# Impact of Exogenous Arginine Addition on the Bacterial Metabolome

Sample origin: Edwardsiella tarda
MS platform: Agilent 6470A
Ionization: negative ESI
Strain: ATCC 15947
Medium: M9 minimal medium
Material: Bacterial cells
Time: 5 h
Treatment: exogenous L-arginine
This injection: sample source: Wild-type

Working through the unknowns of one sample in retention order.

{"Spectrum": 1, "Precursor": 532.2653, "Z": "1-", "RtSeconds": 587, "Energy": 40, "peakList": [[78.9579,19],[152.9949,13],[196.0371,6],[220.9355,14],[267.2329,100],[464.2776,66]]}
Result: Tentative composition C25H43NO9P-. Another ion of the same compound would help confirm this. (p = 0.70).
Peak formulas, by exact mass: 78.9579: O3P-; 152.9949: C3H6O5P-; 196.0371: C5H11NO5P-; 220.9355: C4NO8P-•

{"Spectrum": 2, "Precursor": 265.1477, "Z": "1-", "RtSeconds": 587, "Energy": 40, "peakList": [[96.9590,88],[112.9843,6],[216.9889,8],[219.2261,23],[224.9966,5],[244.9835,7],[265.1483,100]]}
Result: Ranked ion formulas (unconfirmed): C12H25O4S- (29% of fragment height).

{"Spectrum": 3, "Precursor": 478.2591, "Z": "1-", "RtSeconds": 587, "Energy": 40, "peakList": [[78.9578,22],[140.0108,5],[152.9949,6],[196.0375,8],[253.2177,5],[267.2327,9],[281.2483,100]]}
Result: C22H41NO8P-; most likely C22H42NO8P as [M-H]-. No structure assigned. Likely class: Glycerophospholipids. (p = 0.79) The spectrum may be mixed.
Peak formulas, by exact mass: 78.9578: O3P-; 140.0108: C2H7NO4P-; 152.9949: C3H6O5P-; 196.0375: C5H11NO5P-; 267.2327: C17H31O2-; 281.2483: C18H33O2- (loss of C4H8NO6P)

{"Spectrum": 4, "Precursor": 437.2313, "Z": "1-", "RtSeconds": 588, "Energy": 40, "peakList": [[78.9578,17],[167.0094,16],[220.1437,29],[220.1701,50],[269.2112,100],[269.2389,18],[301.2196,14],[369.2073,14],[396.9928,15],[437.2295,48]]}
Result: Tentative composition C20H38O8P-. A better scan would help confirm this. The spectrum may be mixed.

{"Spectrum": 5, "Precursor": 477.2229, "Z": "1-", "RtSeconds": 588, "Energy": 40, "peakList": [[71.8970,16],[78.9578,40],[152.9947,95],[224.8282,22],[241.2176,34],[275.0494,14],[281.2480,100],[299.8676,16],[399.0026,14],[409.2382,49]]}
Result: Tentatively the lipid LPG 14:0 (C20H41O9P, [M+Na-2H]-). Another ion of the same compound would help confirm this. (p = 0.84).
Peak formulas, by exact mass: 78.9578: O3P-; 281.2480: C18H33O2- (loss of C2H6NaO7P)

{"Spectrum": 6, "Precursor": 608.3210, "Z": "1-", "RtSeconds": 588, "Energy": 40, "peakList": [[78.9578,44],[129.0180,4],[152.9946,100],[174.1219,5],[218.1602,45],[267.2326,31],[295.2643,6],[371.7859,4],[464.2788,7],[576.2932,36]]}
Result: Tentative composition C28H51NO11P-. (p = 0.74).
Peak formulas, by exact mass: 78.9578: O3P-; 129.0180: C5H5O4-; 152.9946: C3H6O5P-; 267.2326: C17H31O2-; 576.2932: C27H47NO10P- (loss of CH4O)

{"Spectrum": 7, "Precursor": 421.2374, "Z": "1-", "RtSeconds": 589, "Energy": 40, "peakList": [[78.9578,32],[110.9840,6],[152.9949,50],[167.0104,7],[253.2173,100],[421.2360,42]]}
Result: C20H38O7P-; most likely C20H39O7P as [M-H]-. No structure assigned.

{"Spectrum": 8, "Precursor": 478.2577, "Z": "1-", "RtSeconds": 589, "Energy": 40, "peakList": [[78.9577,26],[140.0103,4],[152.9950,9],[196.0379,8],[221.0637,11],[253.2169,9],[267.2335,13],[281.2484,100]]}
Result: C22H41NO8P-; most likely C22H42NO8P as [M-H]-. No structure assigned. Likely class: Glycerophospholipids. (p = 0.79) The spectrum may be mixed.
Peak formulas, by exact mass: 78.9577: O3P-; 140.0103: C2H7NO4P-; 152.9950: C3H6O5P-; 196.0379: C5H11NO5P-; 253.2169: C16H29O2-; 281.2484: C18H33O2- (loss of C4H8NO6P)

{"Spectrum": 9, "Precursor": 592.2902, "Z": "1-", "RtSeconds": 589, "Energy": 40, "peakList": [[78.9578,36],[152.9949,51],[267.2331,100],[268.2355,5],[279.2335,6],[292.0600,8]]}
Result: Tentative composition C25H46F3NO9P-. Another ion of the same compound would help confirm this. The spectrum may be mixed.

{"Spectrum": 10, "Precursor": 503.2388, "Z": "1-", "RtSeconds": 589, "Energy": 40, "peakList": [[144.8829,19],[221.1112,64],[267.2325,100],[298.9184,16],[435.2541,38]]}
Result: Tentative composition C22H41NaO9P-. Another ion of the same compound would help confirm this.

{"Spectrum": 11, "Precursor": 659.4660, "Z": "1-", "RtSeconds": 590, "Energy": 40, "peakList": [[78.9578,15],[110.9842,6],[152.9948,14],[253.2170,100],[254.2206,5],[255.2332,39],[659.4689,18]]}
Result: C36H68O8P-; most likely C36H69O8P as [M-H]-. No structure assigned. Likely class: Glycerophospholipids. (p = 0.99).
Peak formulas, by exact mass: 78.9578: O3P-; 110.9842: CH4O4P-; 152.9948: C3H6O5P-; 253.2170: C16H29O2-; 659.4689: C36H68O8P- (precursor)
Structure candidates for C36H69O8P [M-H]-, most likely first: CCCCC=CCCCCCCCCCC(=O)OC(COC(=O)CCCCCCCCCCCCCCC)COP(=O)(O)OC (0.29); none of these (0.71)

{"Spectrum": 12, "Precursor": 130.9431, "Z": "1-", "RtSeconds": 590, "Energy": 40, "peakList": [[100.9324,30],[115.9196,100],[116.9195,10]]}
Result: Reads as inorganic or metal-containing ion. (p = 0.80)

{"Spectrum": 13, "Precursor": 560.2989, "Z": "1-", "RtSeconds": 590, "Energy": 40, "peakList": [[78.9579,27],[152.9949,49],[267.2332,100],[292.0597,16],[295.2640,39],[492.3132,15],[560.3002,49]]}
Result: C27H47NO9P-; most likely C27H48NO9P as [M-H]-. No structure assigned.

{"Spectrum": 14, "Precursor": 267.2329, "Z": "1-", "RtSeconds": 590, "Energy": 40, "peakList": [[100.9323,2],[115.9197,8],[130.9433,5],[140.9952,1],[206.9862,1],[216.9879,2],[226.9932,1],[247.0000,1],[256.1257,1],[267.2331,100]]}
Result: Ion formula C17H31O2-; adduct and structure open. May be an in-source fragment.

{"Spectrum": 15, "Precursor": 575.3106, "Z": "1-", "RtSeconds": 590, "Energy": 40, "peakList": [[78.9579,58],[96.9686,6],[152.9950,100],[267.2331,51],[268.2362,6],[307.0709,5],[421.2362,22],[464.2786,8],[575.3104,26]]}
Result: Tentative composition C27H48N2O9P-. (p = 0.75).
Peak formulas, by exact mass: 78.9579: O3P-; 96.9686: H2O4P-; 152.9950: C3H6O5P-; 421.2362: C23H36NO4P-•; 575.3104: C27H48N2O9P- (precursor)

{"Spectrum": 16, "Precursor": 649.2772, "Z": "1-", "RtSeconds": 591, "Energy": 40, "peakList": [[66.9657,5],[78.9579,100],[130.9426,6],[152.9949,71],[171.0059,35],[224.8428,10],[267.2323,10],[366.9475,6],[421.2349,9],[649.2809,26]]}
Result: Ranked ion formulas (unconfirmed): C33H46O11P- (80% of fragment height).

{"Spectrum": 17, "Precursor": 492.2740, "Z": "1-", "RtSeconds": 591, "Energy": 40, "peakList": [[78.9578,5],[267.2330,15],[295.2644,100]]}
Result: Tentative composition C23H43NO8P-. The spectrum may be mixed.

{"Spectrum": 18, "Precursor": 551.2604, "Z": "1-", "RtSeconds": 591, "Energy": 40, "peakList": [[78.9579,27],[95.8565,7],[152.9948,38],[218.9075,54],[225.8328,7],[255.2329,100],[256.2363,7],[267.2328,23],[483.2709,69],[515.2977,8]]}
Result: Tentative composition C23H45NaO11P-. Another ion of the same compound would help confirm this. (p = 0.62).
Peak formulas, by exact mass: 78.9579: O3P-; 255.2329: C16H31O2-; 267.2328: C17H31O2-; 483.2709: C22H44O9P- (loss of CHNaO2)

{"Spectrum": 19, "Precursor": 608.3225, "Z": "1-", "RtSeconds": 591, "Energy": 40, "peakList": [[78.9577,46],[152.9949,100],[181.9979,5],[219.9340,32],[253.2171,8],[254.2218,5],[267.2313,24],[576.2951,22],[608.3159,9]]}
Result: Tentative composition C28H51NO11P-. (p = 0.74).
Peak formulas, by exact mass: 78.9577: O3P-; 152.9949: C3H6O5P-; 253.2171: C16H29O2-; 267.2313: C17H31O2-; 608.3159: C28H51NO11P- (precursor)

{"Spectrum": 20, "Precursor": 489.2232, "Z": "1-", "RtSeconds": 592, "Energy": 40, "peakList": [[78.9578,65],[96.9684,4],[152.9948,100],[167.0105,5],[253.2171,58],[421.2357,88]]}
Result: C21H39NaO9P-; most likely C20H39O7P as [M-H+HCOONa]-. No structure assigned. Likely class: Glycerophospholipids. Another ion of the same compound would help confirm this. (p = 0.83).
Peak formulas, by exact mass: 78.9578: O3P-; 96.9684: H2O4P-; 253.2171: C16H29O2-; 421.2357: C20H38O7P- (loss of CHNaO2)

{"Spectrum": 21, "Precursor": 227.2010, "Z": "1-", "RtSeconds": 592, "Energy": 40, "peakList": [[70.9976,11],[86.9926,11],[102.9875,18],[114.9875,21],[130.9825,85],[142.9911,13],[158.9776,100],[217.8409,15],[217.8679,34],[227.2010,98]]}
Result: Tentative composition C14H27O2-. May be an in-source fragment. Much of the strong signal is not assigned to this ion. The spectrum may be mixed.

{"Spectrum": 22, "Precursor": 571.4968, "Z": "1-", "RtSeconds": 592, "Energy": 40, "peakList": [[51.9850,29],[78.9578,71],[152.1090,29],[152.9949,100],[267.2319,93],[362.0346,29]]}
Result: Ion formula C34H68ClN2O2-; adduct and structure open. Another ion of the same compound would help confirm this.

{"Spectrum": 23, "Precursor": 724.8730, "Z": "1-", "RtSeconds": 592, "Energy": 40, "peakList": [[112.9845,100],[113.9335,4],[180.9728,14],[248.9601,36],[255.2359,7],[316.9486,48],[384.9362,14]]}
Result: Likely salt cluster ion: C11H7O18F6Na8-. (p = 0.87)

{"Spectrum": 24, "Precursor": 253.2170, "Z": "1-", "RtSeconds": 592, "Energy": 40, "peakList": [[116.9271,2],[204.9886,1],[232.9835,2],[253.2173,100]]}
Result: Tentative composition C16H29O2-.

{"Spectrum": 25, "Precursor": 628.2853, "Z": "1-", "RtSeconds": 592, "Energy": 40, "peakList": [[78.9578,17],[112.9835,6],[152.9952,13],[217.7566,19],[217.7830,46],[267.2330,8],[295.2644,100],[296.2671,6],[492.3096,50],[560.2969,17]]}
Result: Tentative composition C28H48NNaO11P-. Another ion of the same compound would help confirm this.

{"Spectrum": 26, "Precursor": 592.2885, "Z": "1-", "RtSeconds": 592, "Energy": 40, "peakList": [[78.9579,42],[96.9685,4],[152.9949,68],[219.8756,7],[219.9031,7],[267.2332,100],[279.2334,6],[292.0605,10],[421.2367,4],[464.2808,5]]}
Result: Tentative composition C27H47NO11P-. Likely class: Glycerophospholipids. (p = 0.76) The spectrum may be mixed.
Peak formulas, by exact mass: 78.9579: O3P-; 96.9685: H2O4P-; 152.9949: C3H6O5P-; 292.0605: C17H10NO4-

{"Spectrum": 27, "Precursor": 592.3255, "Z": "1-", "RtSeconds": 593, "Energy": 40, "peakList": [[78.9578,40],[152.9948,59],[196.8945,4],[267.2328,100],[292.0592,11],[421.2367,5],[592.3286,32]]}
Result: C28H51NO10P-; most likely C28H52NO10P as [M-H]-. No structure assigned. Likely class: Glycerophospholipids. (p = 0.88).
Peak formulas, by exact mass: 78.9578: O3P-; 152.9948: C3H6O5P-; 267.2328: C17H31O2-; 592.3286: C28H51NO10P- (precursor)
Structure candidates for C28H52NO10P [M-H]-, most likely first: CCCCCCCC=CCCCCCCCC(=O)OCC(O)COP(=O)(O)OCC(NC(=O)CCCC)C(=O)O (0.28); CCCCCCCC=CCCCCCCCC(=O)NC(COP(=O)(O)OCC(O)COC(=O)CCCC)C(=O)O (0.07); CCCCCCCCC=CCCCCCCCC(=O)OCC(O)COP(=O)(O)OCC(NC(=O)CCC)C(=O)O (0.05); CCCCCCC=CCCCCCCCC(=O)OCC(O)COP(=O)(O)OCC(NC(=O)CCCCC)C(=O)O (0.03); none of these (0.57)

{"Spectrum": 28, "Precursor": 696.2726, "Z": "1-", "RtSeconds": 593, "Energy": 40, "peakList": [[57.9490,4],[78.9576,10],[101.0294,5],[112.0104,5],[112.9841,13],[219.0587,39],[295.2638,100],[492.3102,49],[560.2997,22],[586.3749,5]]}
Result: Ranked ion formulas (unconfirmed): C40H43FN3O3S2- (82% of fragment height).

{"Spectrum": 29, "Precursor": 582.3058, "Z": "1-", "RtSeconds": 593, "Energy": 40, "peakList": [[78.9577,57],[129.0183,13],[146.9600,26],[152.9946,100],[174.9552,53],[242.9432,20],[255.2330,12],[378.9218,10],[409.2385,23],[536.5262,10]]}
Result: C26H49NO11P-; most likely C26H50NO11P as [M-H]-. No structure assigned. Likely class: Glycerophospholipids. (p = 0.90) The spectrum may be mixed.
Peak formulas, by exact mass: 78.9577: O3P-; 129.0183: C5H5O4-; 152.9946: C3H6O5P-
Structure candidates for C26H50NO11P [M-H]-, most likely first: CCCCCCCCCCCCCCCC(=O)OCC(O)COP(=O)(O)OCCNC(CCC(=O)O)C(=O)O (in silico) (0.14); none of these (0.86)

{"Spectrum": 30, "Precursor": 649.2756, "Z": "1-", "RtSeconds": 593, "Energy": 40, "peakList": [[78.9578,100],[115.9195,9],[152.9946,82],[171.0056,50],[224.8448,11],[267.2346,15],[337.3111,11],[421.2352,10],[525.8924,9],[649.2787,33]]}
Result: Ranked ion formulas (unconfirmed): C26H51O14P2- (81% of fragment height). If right, neutral C26H52O14P2, [M-H]-. Assuming C26H51O14P2-: assigned ions: 421.2352 C20H38O7P-, 337.3111 C22H41O2-, 171.0056 C3H8O6P-, 152.9946 C3H6O5P-, 78.9578 O3P-.

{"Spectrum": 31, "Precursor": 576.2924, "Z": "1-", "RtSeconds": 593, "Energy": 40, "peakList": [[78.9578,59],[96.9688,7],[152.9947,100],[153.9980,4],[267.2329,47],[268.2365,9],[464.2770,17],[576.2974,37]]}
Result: Tentative composition C27H47NO10P-. Likely class: Glycerophospholipids. (p = 0.64).
Peak formulas, by exact mass: 78.9578: O3P-; 96.9688: H2O4P-; 152.9947: C3H6O5P-; 464.2770: C22H43NO7P- (loss of C5H4O3); 576.2974: C27H47NO10P- (precursor)

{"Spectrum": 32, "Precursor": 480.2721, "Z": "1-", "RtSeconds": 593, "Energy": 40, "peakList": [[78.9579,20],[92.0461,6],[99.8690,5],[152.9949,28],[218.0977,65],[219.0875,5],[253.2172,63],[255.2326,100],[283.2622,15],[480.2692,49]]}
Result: Tentative composition C22H43NO8P-. (p = 0.65).
Peak formulas, by exact mass: 78.9579: O3P-; 152.9949: C3H6O5P-; 253.2172: C16H29O2-; 255.2326: C16H31O2-; 283.2622: C18H35O2- (loss of C4H8NO6P); 480.2692: C22H43NO8P- (precursor)
Structure candidates for C22H44NO8P [M-H]-, most likely first: CCCCCCCCCC(=O)NCCOP(=O)(O)OCC(O)COC(=O)CCCCCC (0.04); CCCCCCCCCCC(=O)NCCOP(=O)(O)OCC(O)COC(=O)CCCCC (0.04); CCCCCCCCCCCCCCCC(=O)OC1CNC(COP(=O)(O)O)C(O)C1O (in silico) (0.03); none of these (0.89)

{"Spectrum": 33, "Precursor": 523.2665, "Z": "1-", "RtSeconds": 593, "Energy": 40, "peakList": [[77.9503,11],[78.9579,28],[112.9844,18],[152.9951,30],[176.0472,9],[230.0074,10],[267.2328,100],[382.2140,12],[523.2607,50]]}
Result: Tentative composition C24H44O10P-.
Peak formulas, by exact mass: 78.9579: O3P-; 152.9951: C3H6O5P-; 267.2328: C17H31O2-; 523.2607: C24H44O10P- (precursor)

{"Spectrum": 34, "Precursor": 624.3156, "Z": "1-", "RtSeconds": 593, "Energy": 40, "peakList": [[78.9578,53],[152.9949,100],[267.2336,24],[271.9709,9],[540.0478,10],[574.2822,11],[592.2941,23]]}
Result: Tentative composition C28H51NO12P-. (p = 0.78).
Peak formulas, by exact mass: 78.9578: O3P-; 152.9949: C3H6O5P-
